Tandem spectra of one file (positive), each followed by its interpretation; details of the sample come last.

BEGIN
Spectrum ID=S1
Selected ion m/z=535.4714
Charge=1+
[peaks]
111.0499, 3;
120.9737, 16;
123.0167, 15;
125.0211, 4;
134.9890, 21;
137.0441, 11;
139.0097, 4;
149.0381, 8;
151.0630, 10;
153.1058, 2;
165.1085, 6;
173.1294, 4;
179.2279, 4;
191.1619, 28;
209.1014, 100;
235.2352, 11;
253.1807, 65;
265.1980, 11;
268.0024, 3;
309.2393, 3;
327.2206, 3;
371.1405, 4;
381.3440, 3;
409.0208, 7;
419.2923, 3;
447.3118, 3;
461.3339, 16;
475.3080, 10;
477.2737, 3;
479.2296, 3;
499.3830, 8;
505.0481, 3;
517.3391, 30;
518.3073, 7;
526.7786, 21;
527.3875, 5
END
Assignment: Best ion formula, uncertain: C34H63O4+. A better scan would help confirm this. Much of the strong signal is not assigned to this ion. RT = 13.7 min

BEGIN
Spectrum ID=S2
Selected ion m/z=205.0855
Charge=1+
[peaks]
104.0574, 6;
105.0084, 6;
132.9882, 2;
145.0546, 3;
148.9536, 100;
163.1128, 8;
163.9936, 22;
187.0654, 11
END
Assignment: Best ion formula, uncertain: C12H13O3+. A better scan would help confirm this. Much of the strong signal is not assigned to this ion. RT = 13.6 min

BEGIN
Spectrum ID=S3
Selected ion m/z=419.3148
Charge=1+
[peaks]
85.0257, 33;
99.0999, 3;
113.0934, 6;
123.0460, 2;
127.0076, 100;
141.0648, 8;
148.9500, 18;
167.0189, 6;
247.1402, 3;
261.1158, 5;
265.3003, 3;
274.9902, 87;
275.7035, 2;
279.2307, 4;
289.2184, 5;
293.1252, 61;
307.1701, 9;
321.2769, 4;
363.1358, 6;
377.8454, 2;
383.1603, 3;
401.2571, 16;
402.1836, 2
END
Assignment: Best ion formula, uncertain: C26H43O4+. Much of the strong signal is not assigned to this ion. RT = 13.2 min

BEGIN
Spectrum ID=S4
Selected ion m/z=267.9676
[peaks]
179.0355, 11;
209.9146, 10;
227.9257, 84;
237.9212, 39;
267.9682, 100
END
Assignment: Reads as inorganic or metal-containing ion. RT = 13.5 min

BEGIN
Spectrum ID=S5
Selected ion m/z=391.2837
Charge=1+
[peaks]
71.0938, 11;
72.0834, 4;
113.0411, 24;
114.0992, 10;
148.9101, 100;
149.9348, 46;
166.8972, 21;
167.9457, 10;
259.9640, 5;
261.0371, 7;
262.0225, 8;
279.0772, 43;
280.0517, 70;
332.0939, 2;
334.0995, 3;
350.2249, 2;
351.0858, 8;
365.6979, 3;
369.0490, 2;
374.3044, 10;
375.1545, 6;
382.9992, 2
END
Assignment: Best ion formula, uncertain: C24H39O4+. A better scan would help confirm this. Much of the strong signal is not assigned to this ion. RT = 13.7 min

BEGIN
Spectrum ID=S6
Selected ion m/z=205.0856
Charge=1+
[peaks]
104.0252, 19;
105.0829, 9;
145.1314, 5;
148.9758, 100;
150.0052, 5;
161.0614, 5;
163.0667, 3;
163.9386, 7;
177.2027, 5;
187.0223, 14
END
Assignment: The ion is C12H13O3+. A better scan would help confirm this. Much of the strong signal is not assigned to this ion. RT = 13.3 min

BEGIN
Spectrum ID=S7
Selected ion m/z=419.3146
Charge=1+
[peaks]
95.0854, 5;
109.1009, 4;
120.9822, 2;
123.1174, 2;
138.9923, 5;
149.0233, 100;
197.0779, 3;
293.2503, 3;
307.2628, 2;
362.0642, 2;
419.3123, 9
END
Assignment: Ion C26H43O4+, likely [M+H]+ of C26H42O4; structure open. Likely class: Benzene and substituted derivatives. RT = 13.3 min.
Structure candidates for C26H42O4 [M+H]+, most likely first: Diisononyl phthalate, CC(C)CCCCCCOC(=O)c1ccccc1C(=O)OCCCCCCC(C)C 0.11; Octyl decyl phthalate, CCCCCCCCCCOC(=O)c1ccccc1C(=O)OCCCCCCCC 0.06; Dinonyl phthalate, CCCCCCCCCOC(=O)c1ccccc1C(=O)OCCCCCCCCC 0.06; 1-O-dodecyl 2-O-(4-methylpentyl) benzene-1,2-dicarboxylate, CCCCCCCCCCCCOC(=O)c1ccccc1C(=O)OCCCC(C)C 0.04; 1-O-heptyl 2-O-(9-methyldecyl) benzene-1,2-dicarboxylate, CCCCCCCOC(=O)c1ccccc1C(=O)OCCCCCCCCC(C)C 0.04; other 0.69
Assigned peaks: 419.3123 C26H43O4+ (precursor); 149.0233 C8H5O3+; 95.0854 C7H11+

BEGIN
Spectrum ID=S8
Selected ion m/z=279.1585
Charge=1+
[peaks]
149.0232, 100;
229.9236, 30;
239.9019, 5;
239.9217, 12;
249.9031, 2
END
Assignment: Tentatively Dibutyl phthalate, CCCCOC(=O)c1ccccc1C(=O)OCCCC or a related isomer (C16H22O4, [M+H]+). RT = 13.6 min.
Structure candidates for C16H22O4 [M+H]+, most likely first: Dibutyl phthalate, CCCCOC(=O)c1ccccc1C(=O)OCCCC 0.35; other 0.65
Assigned peaks: 149.0232 C8H5O3+

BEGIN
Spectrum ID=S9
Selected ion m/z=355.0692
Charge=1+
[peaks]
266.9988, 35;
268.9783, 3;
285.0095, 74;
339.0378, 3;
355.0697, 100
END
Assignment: Reads as siloxane background ion. RT = 13.6 min

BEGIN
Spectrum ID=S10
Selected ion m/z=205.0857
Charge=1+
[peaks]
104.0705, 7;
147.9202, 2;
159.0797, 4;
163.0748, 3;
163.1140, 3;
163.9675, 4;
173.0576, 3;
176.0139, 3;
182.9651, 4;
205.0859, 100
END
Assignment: Best ion formula, uncertain: C12H13O3+. RT = 13.4 min

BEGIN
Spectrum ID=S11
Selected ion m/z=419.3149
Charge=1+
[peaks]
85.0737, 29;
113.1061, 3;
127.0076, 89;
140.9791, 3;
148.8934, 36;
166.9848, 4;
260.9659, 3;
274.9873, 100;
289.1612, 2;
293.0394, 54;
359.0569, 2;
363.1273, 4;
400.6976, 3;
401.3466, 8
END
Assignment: The ion is C26H43O4+. A better scan would help confirm this. Much of the strong signal is not assigned to this ion. RT = 13.5 min

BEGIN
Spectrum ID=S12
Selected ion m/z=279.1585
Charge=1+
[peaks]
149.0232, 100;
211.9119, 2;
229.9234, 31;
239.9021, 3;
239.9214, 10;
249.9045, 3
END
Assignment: Tentatively Dibutyl phthalate, CCCCOC(=O)c1ccccc1C(=O)OCCCC or a related isomer (C16H22O4, [M+H]+). RT = 13.2 min.
Structure candidates for C16H22O4 [M+H]+, most likely first: Dibutyl phthalate, CCCCOC(=O)c1ccccc1C(=O)OCCCC 0.35; other 0.65
Assigned peaks: 149.0232 C8H5O3+

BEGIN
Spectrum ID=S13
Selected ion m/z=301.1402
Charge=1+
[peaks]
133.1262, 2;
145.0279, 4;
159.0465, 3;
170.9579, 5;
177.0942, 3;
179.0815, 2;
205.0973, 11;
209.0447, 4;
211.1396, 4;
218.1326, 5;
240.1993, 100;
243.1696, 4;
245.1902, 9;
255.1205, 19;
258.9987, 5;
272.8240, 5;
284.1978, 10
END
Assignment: The ion is C16H22NaO4+. This ion alone may not settle the call. Much of the strong signal is not assigned to this ion. RT = 13.4 min

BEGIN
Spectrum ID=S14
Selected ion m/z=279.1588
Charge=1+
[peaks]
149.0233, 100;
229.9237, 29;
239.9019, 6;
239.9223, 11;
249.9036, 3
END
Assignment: Tentatively Dibutyl phthalate, CCCCOC(=O)c1ccccc1C(=O)OCCCC or a related isomer (C16H22O4, [M+H]+). RT = 13.4 min.
Structure candidates for C16H22O4 [M+H]+, most likely first: Dibutyl phthalate, CCCCOC(=O)c1ccccc1C(=O)OCCCC 0.35; other 0.65
Assigned peaks: 149.0233 C8H5O3+

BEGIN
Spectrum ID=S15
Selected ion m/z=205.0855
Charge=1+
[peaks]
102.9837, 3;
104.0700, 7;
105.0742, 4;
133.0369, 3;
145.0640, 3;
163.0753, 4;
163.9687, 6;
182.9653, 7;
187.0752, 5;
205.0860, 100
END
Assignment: Best ion formula, uncertain: C12H13O3+. RT = 13.6 min

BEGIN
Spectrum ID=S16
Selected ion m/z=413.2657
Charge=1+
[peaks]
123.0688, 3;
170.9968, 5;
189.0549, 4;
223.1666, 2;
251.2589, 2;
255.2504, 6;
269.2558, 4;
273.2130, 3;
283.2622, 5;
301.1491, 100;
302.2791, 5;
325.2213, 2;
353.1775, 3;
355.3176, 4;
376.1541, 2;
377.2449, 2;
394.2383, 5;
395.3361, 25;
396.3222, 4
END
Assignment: Best ion formula, uncertain: C24H38NaO4+. A better scan would help confirm this. Much of the strong signal is not assigned to this ion. RT = 13.5 min

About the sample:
Source: Homo sapiens
Acquired on: LTQ Velos ETD
Material: blood plasma
Method: LC-MS/MS lipidomics positive mode
Clinical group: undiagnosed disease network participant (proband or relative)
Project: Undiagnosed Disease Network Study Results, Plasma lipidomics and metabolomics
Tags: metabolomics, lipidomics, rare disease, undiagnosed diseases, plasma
